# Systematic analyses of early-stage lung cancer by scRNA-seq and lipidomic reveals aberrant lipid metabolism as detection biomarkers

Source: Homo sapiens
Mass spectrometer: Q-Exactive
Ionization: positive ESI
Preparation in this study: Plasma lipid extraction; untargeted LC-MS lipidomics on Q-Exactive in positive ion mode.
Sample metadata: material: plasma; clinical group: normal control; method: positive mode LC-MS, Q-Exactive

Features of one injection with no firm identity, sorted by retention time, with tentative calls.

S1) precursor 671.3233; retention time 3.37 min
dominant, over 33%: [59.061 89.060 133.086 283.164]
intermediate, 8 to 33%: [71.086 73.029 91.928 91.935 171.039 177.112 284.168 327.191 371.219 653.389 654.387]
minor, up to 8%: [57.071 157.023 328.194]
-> Fragments with one fitting formula: 89.060 C4H9O2+, 73.029 C3H5O2+, 71.086 C5H11+, 59.061 C2H7N2+, 57.071 C4H9+.

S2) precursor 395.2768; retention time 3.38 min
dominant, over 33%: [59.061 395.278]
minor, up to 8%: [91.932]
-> Ion formula C21H40NaO5+; adduct and structure open. Another ion of the same compound would help confirm this. Some main peaks are unassigned, so the spectrum may be mixed.

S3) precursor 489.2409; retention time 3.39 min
dominant, over 33%: [83.050 [C5H7O+] 313.121 433.179 [C18H35KO7P+]]
intermediate, 8 to 33%: [105.071 [C8H9+] 119.050 [C8H7O+] 157.102 [C12H13+] 175.016 227.047 257.058 283.111 434.182 489.241 [C22H43KO7P+ (precursor)]]
minor, up to 8%: [55.055 [C4H7+] 57.071 [C4H9+] 59.061 129.070 [C10H9+] 147.081 [C10H11O+] 314.124]
-> Ion formula probably C22H43KO7P+. Another ion of the same compound would help confirm this. Confidence 0.54.
